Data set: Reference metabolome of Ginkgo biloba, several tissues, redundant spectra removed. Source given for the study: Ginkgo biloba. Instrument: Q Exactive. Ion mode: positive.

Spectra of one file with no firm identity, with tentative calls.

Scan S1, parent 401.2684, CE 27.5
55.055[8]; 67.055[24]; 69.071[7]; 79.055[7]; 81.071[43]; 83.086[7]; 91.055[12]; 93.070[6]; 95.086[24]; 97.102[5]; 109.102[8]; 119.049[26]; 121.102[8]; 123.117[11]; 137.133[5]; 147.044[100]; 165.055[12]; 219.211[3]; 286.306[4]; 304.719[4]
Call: Likely formula C25H36O4 ([M+H]+, ion C25H37O4+). (p = 0.84).
Assigned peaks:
- m/z 55.055 C4H7+
- m/z 67.055 C5H7+
- m/z 69.071 C5H9+
- m/z 79.055 C6H7+
- m/z 81.071 C6H9+
- m/z 83.086 C6H11+
- m/z 91.055 C7H7+
- m/z 93.070 C7H9+
- m/z 95.086 C7H11+
- m/z 97.102 C7H13+
- m/z 109.102 C8H13+
- m/z 119.049 C8H7O+
- m/z 121.102 C9H13+
- m/z 123.117 C9H15+
- m/z 137.133 C10H17+
- m/z 147.044 C9H7O2+
- m/z 165.055 C9H9O3+

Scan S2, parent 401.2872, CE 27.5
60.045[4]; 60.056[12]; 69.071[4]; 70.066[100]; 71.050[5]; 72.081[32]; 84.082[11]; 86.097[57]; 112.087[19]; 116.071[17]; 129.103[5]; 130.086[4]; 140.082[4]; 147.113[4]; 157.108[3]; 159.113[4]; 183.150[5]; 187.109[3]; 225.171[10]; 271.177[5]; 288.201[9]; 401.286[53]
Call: [M+H]+ of C18H36N6O4; a weak lead is Arg-Ile-Ile, CCC(C)C(NC(=O)C(NC(=O)C(N)CCCN=C(N)N)C(C)CC)C(=O)O or something close to it. Likely class: Polypeptides. (p = 0.52).
Assigned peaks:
- m/z 70.066 C4H8N+
- m/z 71.050 C4H7O+
- m/z 72.081 C4H10N+
- m/z 84.082 C5H10N+
- m/z 86.097 C5H12N+
- m/z 112.087 C5H10N3+
- m/z 116.071 C5H10NO2+
- m/z 129.103 C6H13N2O+
- m/z 159.113 C7H15N2O2+
- m/z 183.150 C10H19N2O+
- m/z 225.171 C11H21N4O+
- m/z 271.177 C12H23N4O3+
- m/z 401.286 precursor
Candidates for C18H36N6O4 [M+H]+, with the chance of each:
- Arg-Ile-Ile, CCC(C)C(NC(=O)C(NC(=O)C(N)CCCN=C(N)N)C(C)CC)C(=O)O (0.10)
- Arg-Leu-Leu, CC(C)CC(NC(=O)C(CC(C)C)NC(=O)C(N)CCCN=C(N)N)C(=O)O (0.05)
- Arg-Leu-Ile, CCC(C)C(NC(=O)C(CC(C)C)NC(=O)C(N)CCCN=C(N)N)C(=O)O (0.04)
- something else (0.81)

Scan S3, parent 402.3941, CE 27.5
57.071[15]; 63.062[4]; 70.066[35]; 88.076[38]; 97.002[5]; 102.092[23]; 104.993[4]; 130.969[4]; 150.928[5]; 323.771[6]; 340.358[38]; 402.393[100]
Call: [M+H]+ of C24H51NO3; a weak lead is 2-[2-(2-hydroxyethoxy)ethyl-octadecylamino]ethanol, CCCCCCCCCCCCCCCCCCN(CCO)CCOCCO or something close to it. Likely class: Organonitrogen compounds. (p = 0.62).
Assigned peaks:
- m/z 57.071 C4H9+
- m/z 70.066 C4H8N+
- m/z 88.076 C4H10NO+
- m/z 102.092 C5H12NO+
- m/z 340.358 C22H46NO+ (C2H6O2 lost)
- m/z 402.393 precursor
Candidates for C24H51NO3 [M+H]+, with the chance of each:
- 2-[2-(2-hydroxyethoxy)ethyl-octadecylamino]ethanol, CCCCCCCCCCCCCCCCCCN(CCO)CCOCCO (0.62)
- something else (0.38)

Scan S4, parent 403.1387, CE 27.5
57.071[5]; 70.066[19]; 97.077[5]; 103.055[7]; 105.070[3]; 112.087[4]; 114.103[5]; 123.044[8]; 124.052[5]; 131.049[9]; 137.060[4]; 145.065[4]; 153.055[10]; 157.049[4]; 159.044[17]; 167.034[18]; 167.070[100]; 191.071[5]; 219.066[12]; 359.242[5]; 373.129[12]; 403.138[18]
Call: Mass differences fit CH2O to 373.129. Low-mass fragments fit 153.055 C8H9O3+, 123.044 C7H7O2+, 114.103 C5H12N3+, 103.055 C8H7+, 97.077 C5H9N2+.

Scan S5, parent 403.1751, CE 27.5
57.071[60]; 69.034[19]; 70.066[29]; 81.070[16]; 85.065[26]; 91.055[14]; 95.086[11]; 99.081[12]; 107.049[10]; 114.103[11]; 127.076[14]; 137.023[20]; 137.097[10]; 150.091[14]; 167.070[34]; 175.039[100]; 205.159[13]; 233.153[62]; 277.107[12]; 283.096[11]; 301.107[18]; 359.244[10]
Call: Low-mass fragments fit 150.091 C9H12NO+, 137.097 C9H13O+, 137.023 C7H5O3+, 127.076 C7H11O2+, 114.103 C5H12N3+, 107.049 C7H7O+, 99.081 C6H11O+, 95.086 C7H11+, 85.065 C5H9O+, 81.070 C6H9+, 70.066 C4H8N+. Often a marker: 70.066 (proline immonium); isomers are possible.

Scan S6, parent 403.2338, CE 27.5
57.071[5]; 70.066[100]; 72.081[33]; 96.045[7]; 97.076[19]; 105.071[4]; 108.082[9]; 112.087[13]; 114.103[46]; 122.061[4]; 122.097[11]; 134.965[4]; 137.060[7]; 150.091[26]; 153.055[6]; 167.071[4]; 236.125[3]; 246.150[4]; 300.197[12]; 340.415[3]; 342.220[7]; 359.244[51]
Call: Likely formula C21H30N4O4 ([M+H]+, ion C21H31N4O4+). (p = 0.81).
Assigned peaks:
- m/z 57.071 C4H9+
- m/z 70.066 C4H8N+
- m/z 72.081 C4H10N+
- m/z 96.045 C5H6NO+
- m/z 97.076 C5H9N2+
- m/z 105.071 C8H9+
- m/z 108.082 C7H10N+
- m/z 112.087 C5H10N3+
- m/z 114.103 C5H12N3+
- m/z 122.061 C7H8NO+
- m/z 122.097 C8H12N+
- m/z 137.060 C8H9O2+
- m/z 150.091 C9H12NO+
- m/z 153.055 C8H9O3+
- m/z 167.071 C9H11O3+
- m/z 300.197 C19H26NO2+
- m/z 359.244 C20H31N4O2+ (CO2 lost)

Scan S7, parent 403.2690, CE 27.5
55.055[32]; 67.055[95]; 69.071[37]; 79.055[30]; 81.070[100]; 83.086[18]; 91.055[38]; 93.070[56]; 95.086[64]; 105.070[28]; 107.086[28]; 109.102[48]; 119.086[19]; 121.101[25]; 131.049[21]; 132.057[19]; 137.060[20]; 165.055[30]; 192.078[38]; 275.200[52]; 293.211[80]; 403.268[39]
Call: A weak lead: MG 18:2;O3, C21H38O7, [M+H]+. (p = 0.68).
Assigned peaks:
- m/z 55.055 C4H7+
- m/z 67.055 C5H7+
- m/z 69.071 C5H9+
- m/z 79.055 C6H7+
- m/z 81.070 C6H9+
- m/z 83.086 C6H11+
- m/z 91.055 C7H7+
- m/z 93.070 C7H9+
- m/z 95.086 C7H11+
- m/z 105.070 C8H9+
- m/z 107.086 C8H11+
- m/z 109.102 C8H13+
- m/z 119.086 C9H11+
- m/z 121.101 C9H13+
- m/z 131.049 C9H7O+
- m/z 132.057 C9H8O+•
- m/z 137.060 C8H9O2+
- m/z 165.055 C9H9O3+
- m/z 192.078 C11H12O3+•
- m/z 275.200 C18H27O2+
- m/z 293.211 C18H29O3+
- m/z 403.268 precursor

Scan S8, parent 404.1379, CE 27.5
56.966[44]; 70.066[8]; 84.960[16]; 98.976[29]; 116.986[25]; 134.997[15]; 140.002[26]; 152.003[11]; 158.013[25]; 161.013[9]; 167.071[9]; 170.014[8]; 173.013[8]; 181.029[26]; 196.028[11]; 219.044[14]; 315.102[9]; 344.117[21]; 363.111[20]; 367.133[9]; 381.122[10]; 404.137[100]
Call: Mass differences fit C2H4O2 to 344.117. Low-mass fragments fit 167.071 C9H11O3+.
